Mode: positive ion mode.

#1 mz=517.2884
mass: 80.918; y: 2 | mass: 81.905; y: 2 | mass: 83.117; y: 2 | mass: 105.006; y: 2 |
mass: 176.993; y: 47; ann: C3H7NaO5P+ | mass: 190.926; y: 2 | mass: 195.003; y: 17; ann: C3H9NaO6P+ | mass: 251.029; y: 38; ann: C6H13NaO7P+ |
mass: 254.171; y: 2 | mass: 425.244; y: 16; ann: C21H39NaO5P+ | mass: 443.251; y: 3 | mass: 499.339; y: 4 |
mass: 517.289; y: 100; ann: C24H47NaO8P+ (precursor)
Interpretation: Tentatively the lipid LPG O-18:2 (C24H47O8P, [M+Na]+). tR 9.9 min.

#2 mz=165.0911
mass: 81.071; y: 1; ann: C6H9+ | mass: 83.061; y: 10 | mass: 91.055; y: 1 | mass: 91.924; y: 1 |
mass: 95.087; y: 1 | mass: 107.061; y: 5 | mass: 109.102; y: 9; ann: C8H13+ | mass: 119.086; y: 5; ann: C9H11+ |
mass: 122.073; y: 3; ann: C8H10O+• | mass: 123.080; y: 1; ann: C8H11O+ | mass: 124.087; y: 6 | mass: 137.096; y: 27; ann: C9H13O+ |
mass: 148.087; y: 10 | mass: 165.091; y: 100; ann: C10H13O2+ (precursor)
Interpretation: Tentatively Duroquinone, CC1=C(C)C(=O)C(C)=C(C)C1=O (C10H12O2, [M+H]+). tR 10.0 min.
Chance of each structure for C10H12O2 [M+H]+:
  Duroquinone, CC1=C(C)C(=O)C(C)=C(C)C1=O, p=61%
  CC1=C2CCC(C)C=C2OC1=O, p=4%
  none of these, p=35%

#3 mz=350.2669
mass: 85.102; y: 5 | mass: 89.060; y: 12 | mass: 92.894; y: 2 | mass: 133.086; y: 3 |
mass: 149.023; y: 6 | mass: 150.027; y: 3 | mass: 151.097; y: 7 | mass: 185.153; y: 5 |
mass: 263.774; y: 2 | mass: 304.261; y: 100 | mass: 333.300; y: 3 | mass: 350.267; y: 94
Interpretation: Mass differences fit CH2O2 to 304.261. Small ions: 151.097 C6H15O4+, 89.060 C4H9O2+. Formula candidates: C19H37NNaO3+ 0.13. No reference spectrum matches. tR 10.0 min.

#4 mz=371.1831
mass: 81.071; y: 3; ann: C6H9+ | mass: 91.058; y: 3 | mass: 91.924; y: 3 | mass: 106.050; y: 2 |
mass: 109.101; y: 3; ann: C8H13+ | mass: 111.042; y: 4; ann: C4H8NaO2+ | mass: 117.129; y: 2 | mass: 135.117; y: 4; ann: C10H15+ |
mass: 151.843; y: 3 | mass: 188.043; y: 3 | mass: 259.058; y: 30; ann: C12H12NaO5+ | mass: 289.217; y: 3 |
mass: 294.053; y: 8 | mass: 371.183; y: 100; ann: C20H28NaO5+ (precursor)
Interpretation: Likely formula C20H28O5 ([M+Na]+, ion C20H28NaO5+). tR 10.0 min.

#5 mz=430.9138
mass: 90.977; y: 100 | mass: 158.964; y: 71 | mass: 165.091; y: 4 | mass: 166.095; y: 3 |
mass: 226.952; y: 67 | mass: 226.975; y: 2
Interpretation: Probably not a sample metabolite as such: salt cluster ion, C6H6O12Na7+. tR 10.1 min.

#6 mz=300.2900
mass: 81.071; y: 13; ann: C6H9+ | mass: 83.086; y: 9; ann: C6H11+ | mass: 85.102; y: 17; ann: C6H13+ | mass: 89.060; y: 3 |
mass: 95.086; y: 19; ann: C7H11+ | mass: 97.102; y: 5; ann: C7H13+ | mass: 109.102; y: 13; ann: C8H13+ | mass: 111.117; y: 4 |
mass: 168.905; y: 4 | mass: 239.238; y: 5; ann: C16H31O+ | mass: 282.280; y: 29; ann: C18H36NO+ | mass: 283.263; y: 96; ann: C18H35O2+ |
mass: 300.290; y: 100; ann: C18H38NO2+ (precursor)
Interpretation: [M+H]+ of C18H37NO2; probably Palmitoylethanolamide, CCCCCCCCCCCCCCCC(=O)NCCO or a near isomer. tR 10.1 min.
Chance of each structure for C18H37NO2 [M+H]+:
  Palmitoylethanolamide, CCCCCCCCCCCCCCCC(=O)NCCO, p=76%
  2-aminoethyl hexadecanoate, CCCCCCCCCCCCCCCC(=O)OCCN, p=4%
  none of these, p=20%

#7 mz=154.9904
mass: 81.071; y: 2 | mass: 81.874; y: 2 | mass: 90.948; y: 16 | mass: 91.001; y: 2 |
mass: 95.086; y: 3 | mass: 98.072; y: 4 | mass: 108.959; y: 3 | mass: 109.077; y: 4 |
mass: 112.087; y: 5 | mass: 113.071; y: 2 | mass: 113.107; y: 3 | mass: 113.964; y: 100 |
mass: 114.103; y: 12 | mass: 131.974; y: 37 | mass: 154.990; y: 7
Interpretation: Reads as inorganic or metal-containing ion. tR 10.2 min.

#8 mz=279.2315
mass: 79.055; y: 4; ann: C6H7+ | mass: 81.071; y: 100; ann: C6H9+ | mass: 83.086; y: 6; ann: C6H11+ | mass: 93.070; y: 8; ann: C7H9+ |
mass: 95.086; y: 96; ann: C7H11+ | mass: 105.070; y: 4; ann: C8H9+ | mass: 107.086; y: 8; ann: C8H11+ | mass: 109.102; y: 81; ann: C8H13+ |
mass: 119.086; y: 5; ann: C9H11+ | mass: 121.102; y: 7; ann: C9H13+ | mass: 123.117; y: 42; ann: C9H15+ | mass: 124.087; y: 5 |
mass: 131.086; y: 5; ann: C10H11+ | mass: 133.102; y: 6; ann: C10H13+ | mass: 135.117; y: 9; ann: C10H15+ | mass: 137.133; y: 16; ann: C10H17+ |
mass: 147.117; y: 5; ann: C11H15+ | mass: 149.024; y: 24 | mass: 149.133; y: 4 | mass: 151.148; y: 5; ann: C11H19+ |
mass: 159.117; y: 6 | mass: 173.133; y: 7 | mass: 187.148; y: 6 | mass: 204.044; y: 9 |
mass: 219.058; y: 11 | mass: 223.169; y: 5; ann: C14H23O2+ | mass: 261.222; y: 7; ann: C18H29O+ | mass: 279.232; y: 54; ann: C18H31O2+ (precursor)
Interpretation: Likely the lipid FA 18:3 (C18H30O2, [M+H]+). tR 10.2 min.

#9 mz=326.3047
mass: 79.055; y: 6; ann: C6H7+ | mass: 80.948; y: 4 | mass: 81.071; y: 17; ann: C6H9+ | mass: 83.086; y: 14; ann: C6H11+ |
mass: 93.070; y: 10; ann: C7H9+ | mass: 95.086; y: 22; ann: C7H11+ | mass: 97.102; y: 12; ann: C7H13+ | mass: 107.086; y: 5; ann: C8H11+ |
mass: 109.102; y: 8; ann: C8H13+ | mass: 111.117; y: 4; ann: C8H15+ | mass: 121.101; y: 14; ann: C9H13+ | mass: 123.118; y: 5; ann: C9H15+ |
mass: 135.117; y: 11; ann: C10H15+ | mass: 149.133; y: 4; ann: C11H17+ | mass: 153.063; y: 4 | mass: 165.196; y: 4 |
mass: 171.870; y: 3 | mass: 186.222; y: 12; ann: C12H28N+ | mass: 191.964; y: 4 | mass: 263.080; y: 3 |
mass: 272.740; y: 3 | mass: 308.295; y: 23; ann: C20H38NO+ | mass: 309.279; y: 37; ann: C20H37O2+ | mass: 309.753; y: 4 |
mass: 326.306; y: 100; ann: C20H40NO2+ (precursor)
Interpretation: Tentatively the lipid NAE 18:1 (C20H39NO2, [M+H]+). tR 10.2 min.

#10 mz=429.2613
mass: 81.071; y: 10; ann: C6H9+ | mass: 85.029; y: 11; ann: C4H5O2+ | mass: 91.058; y: 9 | mass: 95.086; y: 10; ann: C7H11+ |
mass: 109.102; y: 5; ann: C8H13+ | mass: 123.081; y: 3; ann: C8H11O+ | mass: 123.117; y: 5; ann: C9H15+ | mass: 135.081; y: 6; ann: C9H11O+ |
mass: 137.133; y: 3; ann: C10H17+ | mass: 149.096; y: 19; ann: C10H13O+ | mass: 151.076; y: 81; ann: C9H11O2+ | mass: 161.096; y: 3 |
mass: 163.075; y: 3; ann: C10H11O2+ | mass: 165.091; y: 16; ann: C10H13O2+ | mass: 167.056; y: 7 | mass: 169.120; y: 7; ann: C8H18NaO2+ |
mass: 177.091; y: 44; ann: C11H13O2+ | mass: 188.071; y: 4 | mass: 189.016; y: 6; ann: C8H6NaO4+ | mass: 189.128; y: 4; ann: C13H17O+ |
mass: 191.107; y: 46; ann: C12H15O2+ | mass: 205.122; y: 37; ann: C13H17O2+ | mass: 219.139; y: 5; ann: C14H19O2+ | mass: 301.143; y: 6; ann: C16H22NaO4+ |
mass: 317.137; y: 9; ann: C16H22NaO5+ | mass: 359.029; y: 14 | mass: 401.306; y: 4 | mass: 429.261; y: 100; ann: C24H38NaO5+ (precursor)
Interpretation: Tentative composition C24H38NaO5+. The call may need more than this one scan. tR 10.2 min.
Chance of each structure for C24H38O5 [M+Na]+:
  3-Dehydrocholic acid, CC(CCC(=O)O)C1CCC2C3C(O)CC4CC(=O)CCC4(C)C3CC(O)C12C, p=15%
  none of these, p=85%

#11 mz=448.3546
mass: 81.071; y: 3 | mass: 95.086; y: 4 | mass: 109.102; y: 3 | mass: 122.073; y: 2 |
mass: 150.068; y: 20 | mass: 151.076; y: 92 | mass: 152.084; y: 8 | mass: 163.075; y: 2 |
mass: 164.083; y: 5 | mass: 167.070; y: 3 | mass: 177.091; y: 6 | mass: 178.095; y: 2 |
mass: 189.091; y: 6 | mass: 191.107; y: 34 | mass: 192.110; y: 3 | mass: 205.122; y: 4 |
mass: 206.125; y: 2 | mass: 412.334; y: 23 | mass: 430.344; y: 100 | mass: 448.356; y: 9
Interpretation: Mass differences fit H2O to 430.344, 2 H2O to 412.334. Formula candidates: C26H46N3O3+ 0.84. Top candidate: [M+H]+ of C26H45N3O3. Assuming C26H46N3O3+: fragments: 430.344 C26H44N3O2+, 412.334 C26H42N3O+, 205.122 C13H17O2+, 191.107 C12H15O2+, 189.091 C12H13O2+, 177.091 C11H13O2+, 151.076 C9H11O2+. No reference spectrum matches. tR 10.3 min.

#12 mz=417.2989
mass: 81.071; y: 10; ann: C6H9+ | mass: 83.086; y: 5; ann: C6H11+ | mass: 95.086; y: 9; ann: C7H11+ | mass: 97.102; y: 4; ann: C7H13+ |
mass: 107.086; y: 5; ann: C8H11+ | mass: 109.101; y: 8; ann: C8H13+ | mass: 121.101; y: 7; ann: C9H13+ | mass: 135.081; y: 54; ann: C9H11O+ |
mass: 135.117; y: 5; ann: C10H15+ | mass: 149.096; y: 24; ann: C10H13O+ | mass: 149.132; y: 5; ann: C11H17+ | mass: 159.117; y: 5; ann: C12H15+ |
mass: 161.096; y: 6; ann: C11H13O+ | mass: 163.112; y: 8; ann: C11H15O+ | mass: 165.091; y: 100; ann: C10H13O2+ | mass: 175.112; y: 29; ann: C12H15O+ |
mass: 177.091; y: 15; ann: C11H13O2+ | mass: 187.112; y: 6; ann: C13H15O+ | mass: 189.128; y: 18; ann: C13H17O+ | mass: 191.107; y: 13; ann: C12H15O2+ |
mass: 199.112; y: 8; ann: C14H15O+ | mass: 201.128; y: 5; ann: C14H17O+ | mass: 203.107; y: 10; ann: C13H15O2+ | mass: 205.122; y: 19; ann: C13H17O2+ |
mass: 371.297; y: 6; ann: C25H39O2+ | mass: 381.279; y: 6; ann: C26H37O2+ | mass: 399.288; y: 23 | mass: 417.299; y: 11; ann: C26H41O4+ (precursor)
Interpretation: Likely formula C26H40O4 ([M+H]+, ion C26H41O4+). tR 10.3 min.
Chance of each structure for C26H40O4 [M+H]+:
  CC(=CCCCCC(C)C(=O)O)CCCC1(C)CCc2c(C)c(O)c(C)c(C)c2O1, p=8%
  CC(=CCCC(C)CCCC1(C)CCc2c(C)c(O)c(C)c(C)c2O1)CCC(=O)O (in silico), p=5%
  none of these, p=87%

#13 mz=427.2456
mass: 81.071; y: 5; ann: C6H9+ | mass: 93.070; y: 2; ann: C7H9+ | mass: 95.086; y: 5; ann: C7H11+ | mass: 105.070; y: 2; ann: C8H9+ |
mass: 107.086; y: 4; ann: C8H11+ | mass: 109.102; y: 4; ann: C8H13+ | mass: 121.102; y: 2; ann: C9H13+ | mass: 123.117; y: 2; ann: C9H15+ |
mass: 135.117; y: 5; ann: C10H15+ | mass: 149.096; y: 4; ann: C10H13O+ | mass: 149.133; y: 2; ann: C11H17+ | mass: 151.076; y: 7; ann: C9H11O2+ |
mass: 163.148; y: 2; ann: C12H19+ | mass: 165.091; y: 23; ann: C10H13O2+ | mass: 167.105; y: 14; ann: C8H16NaO2+ | mass: 171.005; y: 3 |
mass: 173.096; y: 2; ann: C12H13O+ | mass: 175.112; y: 2; ann: C12H15O+ | mass: 189.016; y: 7; ann: C8H6NaO4+ | mass: 191.107; y: 5; ann: C12H15O2+ |
mass: 204.764; y: 2 | mass: 269.191; y: 2; ann: C19H25O+ | mass: 291.232; y: 6; ann: C19H31O2+ | mass: 301.141; y: 12; ann: C16H22NaO4+ |
mass: 315.121; y: 13; ann: C16H20NaO5+ | mass: 381.315; y: 5 | mass: 409.308; y: 4 | mass: 427.246; y: 100; ann: C24H36NaO5+ (precursor)
Interpretation: Likely formula C24H36O5 ([M+Na]+, ion C24H36NaO5+). This scan alone may not settle the call. tR 10.3 min.
Chance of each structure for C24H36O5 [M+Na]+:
  2-O-octanoyl 1-O-octyl benzene-1,2-dicarboxylate, CCCCCCCCOC(=O)c1ccccc1C(=O)OC(=O)CCCCCCC, p=8%
  CCCCC(CC)COC(=O)c1ccccc1C(=O)OCC(CC)CCC(C)=O (in silico), p=4%
  none of these, p=88%

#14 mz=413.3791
mass: 149.096; y: 95; ann: C10H13O+ | mass: 174.104; y: 3 | mass: 175.112; y: 12; ann: C12H15O+ | mass: 189.128; y: 100; ann: C13H17O+ |
mass: 203.143; y: 8; ann: C14H19O+ | mass: 413.378; y: 8; ann: C29H49O+ (precursor)
Interpretation: [M+H-H2O]+ of C29H50O2; a weak lead is alpha-Tocopherol, Cc1c(C)c2c(c(C)c1O)CCC(C)(CCCC(C)CCCC(C)CCCC(C)C)O2 or something close to it. Class: Prenol lipids. tR 10.4 min.
Chance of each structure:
  alpha-Tocopherol, Cc1c(C)c2c(c(C)c1O)CCC(C)(CCCC(C)CCCC(C)CCCC(C)C)O2 as [M+H-H2O]+, p=62%
  2,5,7,8-tetramethyl-2-(4,8,12-trimethyltridecyl)chromene, Cc1cc(C)c2c(c1C)OC(C)(CCCC(C)CCCC(C)CCCC(C)C)C=C2 as [M+H]+ (in silico), p=4%
  2-hexadecyl-2,5,7,8-tetramethyl-3,4-dihydrochromen-6-ol, CCCCCCCCCCCCCCCCC1(C)CCc2c(C)c(O)c(C)c(C)c2O1 as [M+H-H2O]+, p=3%
  Cc1cc(C)c2c(c1C)OC(C)(CCCC(C)CCCC(C)CCCC(C)C)C(O)C2 as [M+H-H2O]+, p=3%
  Cc1c(C)c2c(c(C)c1O)CC(C)(CCCC(C)CCCC(C)CCCC(C)C)OC2 as [M+H-H2O]+, p=3%
  none of these, p=25%

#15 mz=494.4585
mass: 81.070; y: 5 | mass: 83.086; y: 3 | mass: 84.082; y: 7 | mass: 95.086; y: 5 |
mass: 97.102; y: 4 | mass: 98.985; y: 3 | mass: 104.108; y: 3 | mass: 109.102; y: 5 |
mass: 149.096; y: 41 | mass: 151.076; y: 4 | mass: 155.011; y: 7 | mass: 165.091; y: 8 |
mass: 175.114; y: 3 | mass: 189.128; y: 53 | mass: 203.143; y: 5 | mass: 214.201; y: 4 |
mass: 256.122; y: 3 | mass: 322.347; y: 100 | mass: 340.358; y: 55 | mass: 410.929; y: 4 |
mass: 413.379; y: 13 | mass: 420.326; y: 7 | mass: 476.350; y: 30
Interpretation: Formula candidates: C31H60NO3+ 0.61. Assuming C31H60NO3+: fragments: 413.379 C29H49O+, 340.358 C22H46NO+, 322.347 C22H44N+, 203.143 C14H19O+, 189.128 C13H17O+, 165.091 C10H13O2+, 151.076 C9H11O2+, 149.096 C10H13O+, 109.102 C8H13+, 95.086 C7H11+, 84.082 C5H10N+, 81.070 C6H9+. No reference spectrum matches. tR 10.4 min.

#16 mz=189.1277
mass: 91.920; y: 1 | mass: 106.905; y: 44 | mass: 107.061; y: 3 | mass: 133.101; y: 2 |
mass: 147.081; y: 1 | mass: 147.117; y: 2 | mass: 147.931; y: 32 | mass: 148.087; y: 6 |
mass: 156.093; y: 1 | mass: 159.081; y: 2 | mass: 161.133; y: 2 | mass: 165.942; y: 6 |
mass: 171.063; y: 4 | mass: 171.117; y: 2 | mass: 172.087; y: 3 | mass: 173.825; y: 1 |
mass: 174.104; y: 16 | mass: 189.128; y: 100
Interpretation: Tentative composition C13H17O+. The call may need more than this one scan. tR 10.4 min.

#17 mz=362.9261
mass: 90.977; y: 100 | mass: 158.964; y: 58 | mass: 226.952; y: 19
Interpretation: Reads as inorganic or metal-containing ion. tR 10.4 min.

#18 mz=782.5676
mass: 86.097; y: 22; ann: C5H12N+ | mass: 95.086; y: 2 | mass: 125.000; y: 5 | mass: 146.982; y: 24; ann: C2H5NaO4P+ |
mass: 184.074; y: 100 | mass: 577.518; y: 4; ann: C35H70NaO4+ | mass: 599.500; y: 10; ann: C37H68NaO4+ | mass: 723.493; y: 8; ann: C39H73NaO8P+ |
mass: 782.569; y: 11; ann: C42H82NNaO8P+ (precursor)
Interpretation: Tentative composition C42H82NNaO8P+. tR 10.4 min.

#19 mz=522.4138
mass: 75.045; y: 36; ann: C3H7O2+ | mass: 81.071; y: 9; ann: C6H9+ | mass: 83.086; y: 14; ann: C6H11+ | mass: 85.030; y: 5; ann: C4H5O2+ |
mass: 93.071; y: 5; ann: C7H9+ | mass: 95.086; y: 15; ann: C7H11+ | mass: 97.102; y: 12; ann: C7H13+ | mass: 109.102; y: 6; ann: C8H13+ |
mass: 111.117; y: 7; ann: C8H15+ | mass: 121.102; y: 6; ann: C9H13+ | mass: 149.097; y: 16; ann: C10H13O+ | mass: 149.133; y: 6; ann: C11H17+ |
mass: 159.118; y: 5; ann: C12H15+ | mass: 163.112; y: 7; ann: C11H15O+ | mass: 165.091; y: 100; ann: C10H13O2+ | mass: 177.090; y: 7 |
mass: 191.107; y: 8; ann: C12H15O2+ | mass: 193.858; y: 6 | mass: 205.123; y: 14; ann: C13H17O2+ | mass: 217.122; y: 6; ann: C14H17O2+ |
mass: 413.343; y: 8; ann: C28H45O2+ | mass: 441.337; y: 45; ann: C29H45O3+ | mass: 459.347; y: 40; ann: C29H47O4+ | mass: 481.367; y: 10 |
mass: 504.316; y: 14
Interpretation: Likely formula C31H52O5 ([M+NH4]+, ion C31H56NO5+). tR 10.4 min.

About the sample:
MS platform: Q Exactive
Run type: blank
Method: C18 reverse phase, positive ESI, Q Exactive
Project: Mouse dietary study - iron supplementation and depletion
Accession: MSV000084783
